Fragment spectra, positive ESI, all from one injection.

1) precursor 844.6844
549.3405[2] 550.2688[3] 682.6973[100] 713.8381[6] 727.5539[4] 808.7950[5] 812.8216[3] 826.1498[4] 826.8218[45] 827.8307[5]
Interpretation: Ion formula probably C48H94NO10+. A better scan would help confirm this. Retention 23.1 min.

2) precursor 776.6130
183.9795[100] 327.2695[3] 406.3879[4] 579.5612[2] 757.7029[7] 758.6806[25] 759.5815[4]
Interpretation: Ion formula probably C43H87NO8P+. Likely class: Glycerophospholipids. A better scan would help confirm this. Confidence 0.86. Retention 22.7 min.

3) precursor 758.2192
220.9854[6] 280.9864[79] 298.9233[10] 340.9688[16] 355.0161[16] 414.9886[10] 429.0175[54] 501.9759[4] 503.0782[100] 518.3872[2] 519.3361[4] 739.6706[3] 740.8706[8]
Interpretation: Likely siloxane background ion. A better scan would help confirm this. Confidence 0.93. Retention 23.2 min.

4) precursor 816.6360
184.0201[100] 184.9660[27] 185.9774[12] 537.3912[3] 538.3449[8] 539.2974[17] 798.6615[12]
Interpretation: Ion formula probably C46H89NO8P+. The selected precursor is its M+2 isotope peak. Retention 22.9 min.

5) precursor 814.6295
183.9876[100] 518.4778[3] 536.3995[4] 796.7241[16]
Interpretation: Ion formula probably C46H89NO8P+. A better scan would help confirm this. Retention 23.1 min.

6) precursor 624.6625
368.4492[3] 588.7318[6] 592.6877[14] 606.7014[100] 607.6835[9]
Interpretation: Likely inorganic or metal-containing ion. A better scan would help confirm this. Confidence 0.78. Retention 23.0 min.

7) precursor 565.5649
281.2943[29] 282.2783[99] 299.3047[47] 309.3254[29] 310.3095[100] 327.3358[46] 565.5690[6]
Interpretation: [M+H]+ of C36H72N2O2; probably N-[2-(hexadecanoylamino)ethyl]octadecanamide, CCCCCCCCCCCCCCCCCC(=O)NCCNC(=O)CCCCCCCCCCCCCCC or a near isomer. Likely class: Fatty Acyls. Confidence 0.73. Retention 23.2 min.
Fragment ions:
- m/z 281.2943 C18H37N2+
- m/z 282.2783 C18H36NO+
- m/z 299.3047 C18H39N2O+
- m/z 309.3254 C20H41N2+
- m/z 310.3095 C20H40NO+
- m/z 327.3358 C20H43N2O+
- m/z 565.5690 precursor
Structure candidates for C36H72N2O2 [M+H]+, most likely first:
- N-[2-(hexadecanoylamino)ethyl]octadecanamide, CCCCCCCCCCCCCCCCCC(=O)NCCNC(=O)CCCCCCCCCCCCCCC 0.73
- none of these 0.27

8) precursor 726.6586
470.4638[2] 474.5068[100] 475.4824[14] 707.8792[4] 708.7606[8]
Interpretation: Ion formula C44H88NO6+; adduct and structure open. A better scan would help confirm this. Retention 23.1 min.

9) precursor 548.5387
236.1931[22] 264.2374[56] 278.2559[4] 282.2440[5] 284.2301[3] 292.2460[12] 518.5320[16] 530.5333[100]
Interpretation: Ion formula probably C36H70NO2+. A better scan would help confirm this. Retention 22.8 min.

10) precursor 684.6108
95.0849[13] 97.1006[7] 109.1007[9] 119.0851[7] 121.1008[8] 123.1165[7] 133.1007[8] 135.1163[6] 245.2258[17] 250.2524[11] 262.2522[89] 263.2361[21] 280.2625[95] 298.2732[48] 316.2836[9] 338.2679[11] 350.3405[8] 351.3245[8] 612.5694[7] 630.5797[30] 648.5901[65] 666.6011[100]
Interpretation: A weak lead: Cer 41:1;O5, C41H81NO6, [M+H]+. Confidence 0.86. Retention 23.0 min.
Fragment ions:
- m/z 95.0849 C7H11+
- m/z 97.1006 C7H13+
- m/z 109.1007 C8H13+
- m/z 119.0851 C9H11+
- m/z 121.1008 C9H13+
- m/z 123.1165 C9H15+
- m/z 133.1007 C10H13+
- m/z 135.1163 C10H15+
- m/z 245.2258 C18H29+
- m/z 250.2524 C17H32N+
- m/z 262.2522 C18H32N+
- m/z 263.2361 C18H31O+
- m/z 280.2625 C18H34NO+
- m/z 298.2732 C18H36NO2+
- m/z 316.2836 C18H38NO3+
- m/z 338.2679 C20H36NO3+
- m/z 350.3405 C23H44NO+
- m/z 351.3245 C23H43O2+
- m/z 612.5694 C41H74NO2+ (H8O4 lost)
- m/z 630.5797 C41H76NO3+ (3 H2O lost)
- m/z 648.5901 C41H78NO4+ (2 H2O lost)
- m/z 666.6011 C41H80NO5+ (H2O lost)

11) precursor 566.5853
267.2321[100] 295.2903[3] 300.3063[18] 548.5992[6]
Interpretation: Ion formula probably C37H76NO2+. Confidence 0.83. Retention 23.1 min.
Fragment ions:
- m/z 267.2321 C17H31O2+

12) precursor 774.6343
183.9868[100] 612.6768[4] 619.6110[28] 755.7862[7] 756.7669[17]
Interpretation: Ion formula probably C44H89NO7P+. Retention 22.9 min.

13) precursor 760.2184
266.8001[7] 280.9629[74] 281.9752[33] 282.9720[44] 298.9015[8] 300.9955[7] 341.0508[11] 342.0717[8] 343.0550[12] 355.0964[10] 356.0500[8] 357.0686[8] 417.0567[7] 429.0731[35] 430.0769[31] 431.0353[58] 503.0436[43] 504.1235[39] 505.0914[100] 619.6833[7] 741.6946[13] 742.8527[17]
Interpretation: Likely siloxane background ion. A better scan would help confirm this. Confidence 0.93. Retention 23.2 min.

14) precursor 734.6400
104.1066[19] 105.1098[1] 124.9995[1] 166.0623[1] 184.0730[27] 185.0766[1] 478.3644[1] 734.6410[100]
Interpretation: A weak lead: PC O-34:0, C42H88NO6P, [M+H]+. Confidence 0.57. Retention 22.8 min.
Fragment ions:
- m/z 104.1066 C5H14NO+
- m/z 124.9995 C2H6O4P+
- m/z 184.0730 C5H15NO4P+
- m/z 734.6410 precursor

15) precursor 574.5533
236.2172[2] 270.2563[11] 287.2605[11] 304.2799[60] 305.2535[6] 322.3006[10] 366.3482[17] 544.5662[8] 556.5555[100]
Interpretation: Ion formula C38H72NO2+; adduct and structure open. A better scan would help confirm this. Some main peaks are unassigned, so the spectrum may be mixed. Retention 22.9 min.

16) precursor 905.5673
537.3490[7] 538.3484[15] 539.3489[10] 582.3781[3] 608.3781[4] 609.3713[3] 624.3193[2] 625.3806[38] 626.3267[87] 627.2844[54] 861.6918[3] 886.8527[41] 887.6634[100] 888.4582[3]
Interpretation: Ion formula probably C55H75N4O7+. The selected precursor is its M+2 isotope peak. Retention 22.8 min.

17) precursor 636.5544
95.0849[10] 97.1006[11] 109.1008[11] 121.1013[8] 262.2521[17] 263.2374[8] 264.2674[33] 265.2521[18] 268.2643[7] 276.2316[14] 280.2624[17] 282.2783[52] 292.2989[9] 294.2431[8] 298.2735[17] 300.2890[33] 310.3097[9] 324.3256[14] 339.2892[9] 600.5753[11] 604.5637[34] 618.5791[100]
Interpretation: Ion formula C39H74NO5+; adduct and structure open. Likely class: Glycerolipids. Confidence 0.99. Retention 22.8 min.
Fragment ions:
- m/z 95.0849 C7H11+
- m/z 97.1006 C7H13+
- m/z 109.1008 C8H13+
- m/z 121.1013 C9H13+
- m/z 262.2521 C18H32N+
- m/z 264.2674 C18H34N+
- m/z 265.2521 C18H33O+
- m/z 276.2316 C18H30NO+
- m/z 280.2624 C18H34NO+
- m/z 282.2783 C18H36NO+
- m/z 292.2989 C20H38N+
- m/z 294.2431 C18H32NO2+
- m/z 298.2735 C18H36NO2+
- m/z 300.2890 C18H38NO2+
- m/z 310.3097 C20H40NO+
- m/z 324.3256 C21H42NO+
- m/z 339.2892 C21H39O3+

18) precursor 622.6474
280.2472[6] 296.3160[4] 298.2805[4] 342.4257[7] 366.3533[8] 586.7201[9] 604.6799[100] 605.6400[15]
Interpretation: Ion formula probably C41H84NO2+. A better scan would help confirm this. Retention 22.9 min.

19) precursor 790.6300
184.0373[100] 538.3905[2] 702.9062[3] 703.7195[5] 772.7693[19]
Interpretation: Ion formula probably C44H89NO8P+. Likely class: Glycerophospholipids. A better scan would help confirm this. Confidence 0.84. Retention 22.9 min.
Fragment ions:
- m/z 184.0373 C4H11NO5P+

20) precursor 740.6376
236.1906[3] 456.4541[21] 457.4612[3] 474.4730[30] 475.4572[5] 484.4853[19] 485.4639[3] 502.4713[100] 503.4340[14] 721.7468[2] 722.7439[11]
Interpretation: Ion formula C44H86NO7+; adduct and structure open. Likely class: Glycerolipids. A better scan would help confirm this. Confidence 0.98. Retention 22.9 min.
Fragment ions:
- m/z 502.4713 C34H62O2+•

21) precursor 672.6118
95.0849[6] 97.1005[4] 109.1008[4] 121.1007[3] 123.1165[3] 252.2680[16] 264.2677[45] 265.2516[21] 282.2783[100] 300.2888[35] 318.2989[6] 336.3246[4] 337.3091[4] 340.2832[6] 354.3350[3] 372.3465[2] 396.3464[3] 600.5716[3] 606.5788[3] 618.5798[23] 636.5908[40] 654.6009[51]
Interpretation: A weak lead: Cer 40:0;O5, C40H81NO6, [M+H]+. Confidence 0.68. Retention 23.1 min.
Fragment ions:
- m/z 95.0849 C7H11+
- m/z 109.1008 C8H13+
- m/z 252.2680 C17H34N+
- m/z 264.2677 C18H34N+
- m/z 265.2516 C18H33O+
- m/z 282.2783 C18H36NO+
- m/z 300.2888 C18H38NO2+
- m/z 318.2989 C18H40NO3+
- m/z 336.3246 C22H42NO+
- m/z 337.3091 C22H41O2+
- m/z 340.2832 C20H38NO3+
- m/z 618.5798 C40H76NO3+ (3 H2O lost)
- m/z 636.5908 C40H78NO4+ (2 H2O lost)
- m/z 654.6009 C40H80NO5+ (H2O lost)

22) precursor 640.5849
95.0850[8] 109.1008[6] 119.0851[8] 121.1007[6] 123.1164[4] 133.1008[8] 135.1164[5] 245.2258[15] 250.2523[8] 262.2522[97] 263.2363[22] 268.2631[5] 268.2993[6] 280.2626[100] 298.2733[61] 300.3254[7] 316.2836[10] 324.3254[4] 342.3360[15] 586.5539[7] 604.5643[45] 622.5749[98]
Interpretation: A weak lead: Cer 39:1;O4, C39H77NO5, [M+H]+. Confidence 0.58. Retention 22.8 min.
Fragment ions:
- m/z 95.0850 C7H11+
- m/z 109.1008 C8H13+
- m/z 119.0851 C9H11+
- m/z 121.1007 C9H13+
- m/z 123.1164 C9H15+
- m/z 133.1008 C10H13+
- m/z 135.1164 C10H15+
- m/z 245.2258 C18H29+
- m/z 250.2523 C17H32N+
- m/z 262.2522 C18H32N+
- m/z 263.2363 C18H31O+
- m/z 268.2631 C17H34NO+
- m/z 268.2993 C18H38N+
- m/z 280.2626 C18H34NO+
- m/z 298.2733 C18H36NO2+
- m/z 300.3254 C19H42NO+
- m/z 316.2836 C18H38NO3+
- m/z 324.3254 C21H42NO+
- m/z 342.3360 C21H44NO2+
- m/z 586.5539 C39H72NO2+ (3 H2O lost)
- m/z 604.5643 C39H74NO3+ (2 H2O lost)
- m/z 622.5749 C39H76NO4+ (H2O lost)

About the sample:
Source given for the study: soil microbial community
MS platform: LTQ Orbitrap Velos Pro
Sample: treatment: dry soil, no rewetting; material: arid grassland soil; method: LC-MS/MS positive mode, reversed-phase lipidomics; time: 0 min after wet-up
Dataset: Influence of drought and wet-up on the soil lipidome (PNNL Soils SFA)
